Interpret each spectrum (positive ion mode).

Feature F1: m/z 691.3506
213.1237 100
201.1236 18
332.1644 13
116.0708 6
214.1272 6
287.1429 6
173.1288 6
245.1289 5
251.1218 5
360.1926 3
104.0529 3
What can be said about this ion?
Ion formula probably C33H51N6O8S+. Class: Polypeptides. It comes off at 3.6 min.
Assigned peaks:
251.1218 = C13H19N2OS+
245.1289 = C14H17N2O2+
213.1237 = C10H17N2O3+
201.1236 = C9H17N2O3+
173.1288 = C8H17N2O2+
116.0708 = C5H10NO2+

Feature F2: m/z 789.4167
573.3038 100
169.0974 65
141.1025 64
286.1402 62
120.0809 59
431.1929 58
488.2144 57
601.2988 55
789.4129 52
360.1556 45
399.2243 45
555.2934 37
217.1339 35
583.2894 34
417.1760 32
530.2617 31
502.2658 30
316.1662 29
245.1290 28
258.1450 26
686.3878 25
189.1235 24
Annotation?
Ion formula probably C37H57N8O11+. It comes off at 3.6 min.
Assigned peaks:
789.4129 = precursor
686.3878 = C34H52N7O8+
601.2988 = C29H41N6O8+
360.1556 = C18H22N3O5+
316.1662 = C17H22N3O3+
286.1402 = C12H20N3O5+
258.1450 = C11H20N3O4+
245.1290 = C14H17N2O2+
217.1339 = C13H17N2O+
189.1235 = C8H17N2O3+
169.0974 = C8H13N2O2+
141.1025 = C7H13N2O+

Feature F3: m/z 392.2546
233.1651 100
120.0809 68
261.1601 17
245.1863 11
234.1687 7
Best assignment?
Tentatively Phe-Leu-Leu, CC(C)CC(NC(=O)C(CC(C)C)NC(=O)C(N)Cc1ccccc1)C(=O)O or a related isomer (C21H33N3O4, [M+H]+). It comes off at 3.7 min.
Assigned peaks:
261.1601 = C15H21N2O2+
245.1863 = C12H25N2O3+
233.1651 = C14H21N2O+
Possible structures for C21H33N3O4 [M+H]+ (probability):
Phe-Leu-Leu, CC(C)CC(NC(=O)C(CC(C)C)NC(=O)C(N)Cc1ccccc1)C(=O)O 0.34
Phe-Leu-Ile, CCC(C)C(NC(=O)C(CC(C)C)NC(=O)C(N)Cc1ccccc1)C(=O)O 0.14
Phe-Ile-Leu, CCC(C)C(NC(=O)C(N)Cc1ccccc1)C(=O)NC(CC(C)C)C(=O)O 0.08
Phe-Ile-Ile, CCC(C)C(NC(=O)C(NC(=O)C(N)Cc1ccccc1)C(C)CC)C(=O)O 0.05
not listed 0.39

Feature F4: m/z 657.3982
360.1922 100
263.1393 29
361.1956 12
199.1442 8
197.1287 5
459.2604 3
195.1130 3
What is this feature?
Likely CC(C)C(N)C(=O)NC(C(=O)NC(C(=O)N1CCCC1C(=O)N1CCCC1C(=O)NC(Cc1ccccc1)C(=O)O)C(C)C)C(C)C or a close isomer (C34H52N6O7, [M+H]+). It comes off at 3.7 min.
Assigned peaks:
360.1922 = C19H26N3O4+
263.1393 = C14H19N2O3+
199.1442 = C10H19N2O2+
197.1287 = C10H17N2O2+
Possible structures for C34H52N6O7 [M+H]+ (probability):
CC(C)C(N)C(=O)NC(C(=O)NC(C(=O)N1CCCC1C(=O)N1CCCC1C(=O)NC(Cc1ccccc1)C(=O)O)C(C)C)C(C)C 0.72
not listed 0.28

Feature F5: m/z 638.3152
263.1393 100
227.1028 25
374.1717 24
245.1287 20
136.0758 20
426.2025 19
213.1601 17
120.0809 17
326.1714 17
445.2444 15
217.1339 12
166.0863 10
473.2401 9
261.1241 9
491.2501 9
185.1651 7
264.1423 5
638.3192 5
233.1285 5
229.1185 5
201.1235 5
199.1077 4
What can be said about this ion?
Fragments with one fitting formula: 136.0758 C8H10NO+. Often a marker: 136.0758 (tyrosine immonium); isomers are possible. Formula: undetermined. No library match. It comes off at 3.7 min.

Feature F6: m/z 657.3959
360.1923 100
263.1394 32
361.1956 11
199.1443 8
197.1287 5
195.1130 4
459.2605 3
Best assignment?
Likely CC(C)C(N)C(=O)NC(C(=O)NC(C(=O)N1CCCC1C(=O)N1CCCC1C(=O)NC(Cc1ccccc1)C(=O)O)C(C)C)C(C)C or a close isomer (C34H52N6O7, [M+H]+). It comes off at 3.8 min.
Assigned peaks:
360.1923 = C19H26N3O4+
263.1394 = C14H19N2O3+
199.1443 = C10H19N2O2+
197.1287 = C10H17N2O2+
Possible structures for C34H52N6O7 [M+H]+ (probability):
CC(C)C(N)C(=O)NC(C(=O)NC(C(=O)N1CCCC1C(=O)N1CCCC1C(=O)NC(Cc1ccccc1)C(=O)O)C(C)C)C(C)C 0.72
not listed 0.28

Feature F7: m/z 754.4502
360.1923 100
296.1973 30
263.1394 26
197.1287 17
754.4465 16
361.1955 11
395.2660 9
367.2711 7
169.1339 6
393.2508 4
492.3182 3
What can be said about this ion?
C39H60N7O8+; most likely C39H59N7O8 as [M+H]+. No structure assigned. It comes off at 3.8 min.
Assigned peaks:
754.4465 = precursor
367.2711 = C19H35N4O3+
296.1973 = C15H26N3O3+
263.1394 = C14H19N2O3+
197.1287 = C10H17N2O2+
169.1339 = C9H17N2O+
Possible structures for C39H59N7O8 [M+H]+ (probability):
CC(C)C(N)C(=O)N1CCCC1C(=O)NC(C(=O)NC(C(=O)N1CCCC1C(=O)N1CCCC1C(=O)NC(Cc1ccccc1)C(=O)O)C(C)C)C(C)C (in silico) 0.12
not listed 0.88

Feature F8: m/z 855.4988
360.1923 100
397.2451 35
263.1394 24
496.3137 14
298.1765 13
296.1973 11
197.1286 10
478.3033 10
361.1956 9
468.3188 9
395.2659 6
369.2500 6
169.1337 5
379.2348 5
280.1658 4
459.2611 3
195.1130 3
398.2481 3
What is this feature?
Tentatively CC(C)C(NC(=O)C(NC(=O)C1CCCN1C(=O)C(N)C(C)O)C(C)C)C(=O)NC(C(=O)N1CCCC1C(=O)N1CCCC1C(=O)NC(Cc1ccccc1)C(=O)O)C(C)C or a related isomer (C43H66N8O10, [M+H]+). It comes off at 3.8 min.
Assigned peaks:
298.1765 = C14H24N3O4+
296.1973 = C15H26N3O3+
263.1394 = C14H19N2O3+
197.1286 = C10H17N2O2+
169.1337 = C9H17N2O+
Possible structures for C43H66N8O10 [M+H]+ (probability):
CC(C)C(NC(=O)C(NC(=O)C1CCCN1C(=O)C(N)C(C)O)C(C)C)C(=O)NC(C(=O)N1CCCC1C(=O)N1CCCC1C(=O)NC(Cc1ccccc1)C(=O)O)C(C)C 0.63
not listed 0.37

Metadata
Species: Mycobacterium sp. OK887
Instrument: Q Exactive
This injection: medium: R2A; strain: Mycobacterium sp. OK887; material: culture supernatant; extract: methanol-water (1:1); method: C18 reverse phase, positive mode, Q Exactive
Data set: Populus trees 153 microbial isolates
Tags: Populus tree, Plant-microbiome
Repository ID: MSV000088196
